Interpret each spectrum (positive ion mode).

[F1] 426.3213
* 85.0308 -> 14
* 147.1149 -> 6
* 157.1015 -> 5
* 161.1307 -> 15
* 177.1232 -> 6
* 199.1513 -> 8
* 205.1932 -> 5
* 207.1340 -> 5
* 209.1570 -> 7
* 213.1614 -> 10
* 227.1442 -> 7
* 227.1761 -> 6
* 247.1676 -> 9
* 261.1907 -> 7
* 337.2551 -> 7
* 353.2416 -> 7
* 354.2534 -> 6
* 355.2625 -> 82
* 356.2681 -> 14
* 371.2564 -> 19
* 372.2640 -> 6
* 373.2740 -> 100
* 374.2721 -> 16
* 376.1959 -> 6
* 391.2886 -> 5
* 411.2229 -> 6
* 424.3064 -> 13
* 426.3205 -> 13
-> Ion formula C24H44NO5+; adduct and structure open. This scan alone may not settle the call. RT = 5.7 min

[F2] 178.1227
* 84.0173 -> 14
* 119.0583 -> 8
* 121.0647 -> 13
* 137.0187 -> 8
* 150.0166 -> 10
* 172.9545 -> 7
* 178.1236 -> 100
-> Best ion formula, uncertain: C11H16NO+. RT = 6.2 min

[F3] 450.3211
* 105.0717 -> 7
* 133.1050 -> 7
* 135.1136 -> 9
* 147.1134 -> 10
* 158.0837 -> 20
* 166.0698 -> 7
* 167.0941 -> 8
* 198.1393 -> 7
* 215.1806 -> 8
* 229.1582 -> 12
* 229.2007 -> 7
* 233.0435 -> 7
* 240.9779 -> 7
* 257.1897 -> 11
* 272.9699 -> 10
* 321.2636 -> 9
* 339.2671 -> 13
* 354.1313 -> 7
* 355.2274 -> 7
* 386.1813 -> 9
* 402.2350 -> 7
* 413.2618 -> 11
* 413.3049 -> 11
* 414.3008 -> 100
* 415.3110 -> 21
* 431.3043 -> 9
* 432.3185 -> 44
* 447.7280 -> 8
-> Tentatively glycodeoxycholic acid, CC(CCC(=O)NCC(=O)O)C1CCC2C3CCC4CC(O)CCC4(C)C3CC(O)C12C or a related isomer (C26H43NO5, [M+H]+). Likely class: Steroids and steroid derivatives. RT = 6.1 min.
Candidates for C26H43NO5 [M+H]+, with the chance of each: glycodeoxycholic acid, CC(CCC(=O)NCC(=O)O)C1CCC2C3CCC4CC(O)CCC4(C)C3CC(O)C12C (36%); none of these (64%)
Annotated peaks: 415.3110 C26H41NO3+•; 414.3008 C26H40NO3+ loss of 2 H2O; 355.2274 C23H31O3+ loss of C3H13NO2; 321.2636 C17H37O5+; 257.1897 C18H25O+; 215.1806 C16H23+

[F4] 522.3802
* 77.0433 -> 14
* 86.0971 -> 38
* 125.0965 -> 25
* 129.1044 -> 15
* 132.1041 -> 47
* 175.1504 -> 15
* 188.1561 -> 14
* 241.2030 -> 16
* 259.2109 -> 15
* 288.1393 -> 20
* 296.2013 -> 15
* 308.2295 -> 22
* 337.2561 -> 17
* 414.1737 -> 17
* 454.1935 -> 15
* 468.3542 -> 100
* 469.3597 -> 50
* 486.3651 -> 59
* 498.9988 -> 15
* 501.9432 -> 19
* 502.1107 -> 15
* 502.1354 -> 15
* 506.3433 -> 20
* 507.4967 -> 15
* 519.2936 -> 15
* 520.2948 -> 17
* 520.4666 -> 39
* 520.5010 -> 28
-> Best ion formula, uncertain: C30H52NO6+. Some main peaks are unassigned, so the spectrum may be mixed. RT = 6.2 min

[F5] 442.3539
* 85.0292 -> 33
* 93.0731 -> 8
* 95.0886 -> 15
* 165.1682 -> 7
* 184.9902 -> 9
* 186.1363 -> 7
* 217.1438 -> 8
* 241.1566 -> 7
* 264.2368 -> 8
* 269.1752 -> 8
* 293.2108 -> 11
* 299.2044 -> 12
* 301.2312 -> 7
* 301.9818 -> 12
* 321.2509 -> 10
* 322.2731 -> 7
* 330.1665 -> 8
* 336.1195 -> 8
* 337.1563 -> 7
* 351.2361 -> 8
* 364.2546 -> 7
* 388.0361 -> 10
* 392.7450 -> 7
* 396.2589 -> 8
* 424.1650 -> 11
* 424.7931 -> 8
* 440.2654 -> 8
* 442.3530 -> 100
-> Best ion formula, uncertain: C25H48NO5+. This scan alone may not settle the call. RT = 6.3 min

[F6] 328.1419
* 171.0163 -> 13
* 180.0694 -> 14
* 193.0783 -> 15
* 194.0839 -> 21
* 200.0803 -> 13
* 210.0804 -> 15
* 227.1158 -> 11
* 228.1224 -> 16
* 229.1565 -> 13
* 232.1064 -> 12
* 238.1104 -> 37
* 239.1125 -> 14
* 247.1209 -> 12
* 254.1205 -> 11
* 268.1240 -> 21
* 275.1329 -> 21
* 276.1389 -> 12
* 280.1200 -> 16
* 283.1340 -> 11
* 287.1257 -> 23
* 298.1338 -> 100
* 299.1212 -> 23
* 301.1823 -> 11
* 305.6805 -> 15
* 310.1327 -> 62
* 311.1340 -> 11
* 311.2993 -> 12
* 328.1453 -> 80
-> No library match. Candidate ion formulas, none certain: C14H23N3O4P+ (score 0.14, explains 60%); C15H23ClN3O3+ (score 0.13, explains 60%). Precursor loses H2O to 310.1327. RT = 5.7 min

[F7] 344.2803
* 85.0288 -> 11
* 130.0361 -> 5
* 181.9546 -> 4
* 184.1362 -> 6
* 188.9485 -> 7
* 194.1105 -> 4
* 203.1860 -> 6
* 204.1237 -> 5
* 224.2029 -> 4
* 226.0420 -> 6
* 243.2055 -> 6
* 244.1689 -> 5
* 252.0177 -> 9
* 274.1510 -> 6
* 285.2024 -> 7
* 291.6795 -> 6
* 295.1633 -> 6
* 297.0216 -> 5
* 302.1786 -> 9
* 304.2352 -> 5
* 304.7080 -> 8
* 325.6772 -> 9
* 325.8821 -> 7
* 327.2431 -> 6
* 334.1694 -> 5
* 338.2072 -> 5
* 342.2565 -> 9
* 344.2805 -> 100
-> Best ion formula, uncertain: C19H38NO4+. RT = 6.3 min

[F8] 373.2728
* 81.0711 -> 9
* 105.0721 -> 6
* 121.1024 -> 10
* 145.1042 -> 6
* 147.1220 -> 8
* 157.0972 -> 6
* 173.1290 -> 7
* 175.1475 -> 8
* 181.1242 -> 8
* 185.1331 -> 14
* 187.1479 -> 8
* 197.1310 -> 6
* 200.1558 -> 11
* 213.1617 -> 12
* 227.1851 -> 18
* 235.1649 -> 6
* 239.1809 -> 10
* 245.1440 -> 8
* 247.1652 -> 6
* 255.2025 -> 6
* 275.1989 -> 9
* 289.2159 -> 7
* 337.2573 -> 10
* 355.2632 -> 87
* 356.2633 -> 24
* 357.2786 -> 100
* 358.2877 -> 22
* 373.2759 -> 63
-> Best ion formula, uncertain: C24H37O3+. RT = 6.0 min

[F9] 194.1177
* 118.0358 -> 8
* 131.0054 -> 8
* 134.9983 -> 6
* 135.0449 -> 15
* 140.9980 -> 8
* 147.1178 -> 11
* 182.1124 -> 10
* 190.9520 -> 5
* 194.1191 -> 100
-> Ion formula C11H16NO2+; adduct and structure open. RT = 6.1 min

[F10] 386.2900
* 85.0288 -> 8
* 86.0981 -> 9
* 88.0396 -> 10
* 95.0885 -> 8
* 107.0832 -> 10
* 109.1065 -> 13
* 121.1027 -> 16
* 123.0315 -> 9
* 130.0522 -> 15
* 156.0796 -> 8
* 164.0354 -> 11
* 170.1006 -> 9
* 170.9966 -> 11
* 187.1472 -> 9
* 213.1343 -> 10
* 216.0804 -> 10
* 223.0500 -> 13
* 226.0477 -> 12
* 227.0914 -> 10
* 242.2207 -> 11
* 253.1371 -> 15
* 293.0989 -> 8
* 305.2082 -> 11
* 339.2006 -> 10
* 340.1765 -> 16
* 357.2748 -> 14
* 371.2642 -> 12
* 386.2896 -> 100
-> Best ion formula, uncertain: C21H40NO5+. This scan alone may not settle the call. RT = 6.0 min

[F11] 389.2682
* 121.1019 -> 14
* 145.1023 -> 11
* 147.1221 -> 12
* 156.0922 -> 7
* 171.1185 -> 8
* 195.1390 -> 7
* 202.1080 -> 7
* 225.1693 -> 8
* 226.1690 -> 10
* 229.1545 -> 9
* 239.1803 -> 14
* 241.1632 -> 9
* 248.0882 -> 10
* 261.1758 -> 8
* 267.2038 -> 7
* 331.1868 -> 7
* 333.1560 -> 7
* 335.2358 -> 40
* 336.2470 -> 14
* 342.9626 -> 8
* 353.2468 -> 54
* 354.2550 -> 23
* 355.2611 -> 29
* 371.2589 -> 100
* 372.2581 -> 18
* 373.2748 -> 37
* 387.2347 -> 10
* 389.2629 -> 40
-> Ion formula C24H37O4+; adduct and structure open. RT = 6.1 min

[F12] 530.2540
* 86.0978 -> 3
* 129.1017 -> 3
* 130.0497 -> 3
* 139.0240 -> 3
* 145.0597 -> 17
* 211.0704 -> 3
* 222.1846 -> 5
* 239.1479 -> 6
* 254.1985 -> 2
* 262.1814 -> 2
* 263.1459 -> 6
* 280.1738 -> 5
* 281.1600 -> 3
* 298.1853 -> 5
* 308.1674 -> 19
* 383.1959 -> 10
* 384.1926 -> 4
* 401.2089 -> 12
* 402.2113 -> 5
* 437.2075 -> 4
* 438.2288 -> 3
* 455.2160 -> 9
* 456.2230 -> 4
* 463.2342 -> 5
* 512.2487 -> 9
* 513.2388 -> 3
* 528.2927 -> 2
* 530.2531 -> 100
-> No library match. No formula scored well. Fragments with one fitting formula: 130.0497 C5H8NO3+. RT = 5.6 min

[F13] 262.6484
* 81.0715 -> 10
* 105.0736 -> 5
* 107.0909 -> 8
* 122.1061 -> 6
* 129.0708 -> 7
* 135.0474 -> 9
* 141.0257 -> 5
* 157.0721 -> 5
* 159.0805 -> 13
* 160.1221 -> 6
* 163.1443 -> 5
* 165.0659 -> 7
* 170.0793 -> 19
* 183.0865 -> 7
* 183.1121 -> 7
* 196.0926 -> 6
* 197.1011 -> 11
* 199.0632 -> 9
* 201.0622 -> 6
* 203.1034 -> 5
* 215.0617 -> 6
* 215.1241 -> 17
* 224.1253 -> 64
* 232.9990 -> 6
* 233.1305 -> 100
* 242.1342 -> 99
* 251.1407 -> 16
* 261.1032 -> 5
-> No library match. No formula scored well. RT = 5.9 min

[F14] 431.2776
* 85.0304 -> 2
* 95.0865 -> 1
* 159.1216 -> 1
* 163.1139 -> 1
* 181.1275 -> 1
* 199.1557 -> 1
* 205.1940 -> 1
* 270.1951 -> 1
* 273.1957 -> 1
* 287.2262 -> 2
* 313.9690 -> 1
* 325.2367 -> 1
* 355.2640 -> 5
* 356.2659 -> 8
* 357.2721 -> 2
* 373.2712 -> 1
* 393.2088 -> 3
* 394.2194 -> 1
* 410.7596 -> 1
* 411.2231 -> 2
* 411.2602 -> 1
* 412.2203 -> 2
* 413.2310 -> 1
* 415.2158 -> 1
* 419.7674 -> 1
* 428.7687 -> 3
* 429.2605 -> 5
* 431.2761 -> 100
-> Ion formula C24H40NaO5+; adduct and structure open. RT = 5.7 min

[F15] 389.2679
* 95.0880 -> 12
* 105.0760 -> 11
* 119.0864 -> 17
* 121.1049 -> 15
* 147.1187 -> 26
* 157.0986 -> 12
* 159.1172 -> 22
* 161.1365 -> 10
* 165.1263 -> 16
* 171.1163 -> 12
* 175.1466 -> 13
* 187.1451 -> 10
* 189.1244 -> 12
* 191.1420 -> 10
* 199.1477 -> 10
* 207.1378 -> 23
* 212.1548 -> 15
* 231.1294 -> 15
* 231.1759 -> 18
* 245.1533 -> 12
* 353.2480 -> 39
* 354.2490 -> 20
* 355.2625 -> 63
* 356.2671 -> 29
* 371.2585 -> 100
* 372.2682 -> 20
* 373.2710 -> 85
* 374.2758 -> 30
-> Ion formula C24H37O4+; adduct and structure open. This scan alone may not settle the call. RT = 5.7 min

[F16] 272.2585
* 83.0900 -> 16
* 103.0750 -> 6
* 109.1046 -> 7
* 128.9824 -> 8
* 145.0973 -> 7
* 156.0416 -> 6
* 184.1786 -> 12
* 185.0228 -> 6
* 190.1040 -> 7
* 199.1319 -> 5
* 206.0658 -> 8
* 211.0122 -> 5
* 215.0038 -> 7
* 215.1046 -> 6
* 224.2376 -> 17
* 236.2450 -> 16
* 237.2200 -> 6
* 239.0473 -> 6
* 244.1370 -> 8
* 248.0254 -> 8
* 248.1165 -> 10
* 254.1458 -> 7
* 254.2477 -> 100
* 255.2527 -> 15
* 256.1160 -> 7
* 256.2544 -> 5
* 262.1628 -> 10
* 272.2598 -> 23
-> C16H34NO2+; most likely C16H33NO2 as [M+H]+. No structure assigned. RT = 6.2 min.
Annotated peaks: 272.2598 precursor; 254.2477 C16H32NO+ loss of H2O; 224.2376 C15H30N+ loss of CH4O2; 103.0750 C5H11O2+

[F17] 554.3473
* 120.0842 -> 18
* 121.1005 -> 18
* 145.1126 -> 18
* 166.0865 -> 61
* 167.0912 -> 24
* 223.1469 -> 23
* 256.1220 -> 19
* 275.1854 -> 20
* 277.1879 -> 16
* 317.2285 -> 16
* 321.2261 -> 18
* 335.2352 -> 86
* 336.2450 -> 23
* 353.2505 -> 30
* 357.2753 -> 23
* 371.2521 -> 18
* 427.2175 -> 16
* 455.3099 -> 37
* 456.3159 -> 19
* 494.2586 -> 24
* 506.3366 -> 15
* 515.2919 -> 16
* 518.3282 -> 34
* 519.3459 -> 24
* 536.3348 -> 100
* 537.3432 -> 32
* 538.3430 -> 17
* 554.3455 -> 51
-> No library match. No formula scored well. Precursor loses 2 H2O to 518.3282. RT = 5.9 min

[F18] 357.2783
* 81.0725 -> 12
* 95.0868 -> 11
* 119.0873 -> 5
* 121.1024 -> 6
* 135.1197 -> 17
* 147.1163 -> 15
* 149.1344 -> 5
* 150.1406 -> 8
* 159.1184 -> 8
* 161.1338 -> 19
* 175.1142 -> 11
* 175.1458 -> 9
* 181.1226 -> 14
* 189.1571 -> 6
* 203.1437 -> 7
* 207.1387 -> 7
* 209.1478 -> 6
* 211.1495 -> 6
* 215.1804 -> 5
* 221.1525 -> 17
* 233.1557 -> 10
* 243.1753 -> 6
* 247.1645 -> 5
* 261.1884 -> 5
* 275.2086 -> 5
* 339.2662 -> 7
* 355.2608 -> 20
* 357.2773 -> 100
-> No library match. No formula scored well. Fragments with one fitting formula: 161.1338 C12H17+. RT = 6.0 min

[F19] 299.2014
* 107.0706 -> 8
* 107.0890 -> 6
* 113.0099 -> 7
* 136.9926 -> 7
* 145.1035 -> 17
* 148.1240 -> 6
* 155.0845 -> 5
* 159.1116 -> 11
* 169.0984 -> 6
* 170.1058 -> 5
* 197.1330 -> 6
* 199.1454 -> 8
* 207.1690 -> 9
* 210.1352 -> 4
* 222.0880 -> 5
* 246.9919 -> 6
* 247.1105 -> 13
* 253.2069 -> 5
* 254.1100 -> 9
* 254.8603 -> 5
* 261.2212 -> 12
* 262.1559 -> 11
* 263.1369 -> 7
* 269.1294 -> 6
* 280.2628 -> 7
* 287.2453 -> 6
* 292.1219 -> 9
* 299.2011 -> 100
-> Best ion formula, uncertain: C20H27O2+. This scan alone may not settle the call. RT = 6.1 min

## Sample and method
Organism or sample type: Mus musculus
Instrument: maXis
Preparation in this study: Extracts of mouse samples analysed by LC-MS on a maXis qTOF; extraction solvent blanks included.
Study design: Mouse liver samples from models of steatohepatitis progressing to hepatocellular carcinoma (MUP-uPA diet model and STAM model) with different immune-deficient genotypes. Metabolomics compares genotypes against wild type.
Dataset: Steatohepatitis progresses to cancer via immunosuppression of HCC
